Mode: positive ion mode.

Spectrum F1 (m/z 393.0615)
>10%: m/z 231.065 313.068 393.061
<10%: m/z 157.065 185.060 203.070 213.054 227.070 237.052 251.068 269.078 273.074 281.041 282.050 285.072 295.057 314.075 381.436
Unknown. It comes off at 1.7 min.

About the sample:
Sample origin: Plumeria rubra
Instrument: Q Exactive
Sample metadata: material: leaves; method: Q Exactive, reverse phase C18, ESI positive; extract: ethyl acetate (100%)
Study: sdiv ecometabolomics toydataset
MassIVE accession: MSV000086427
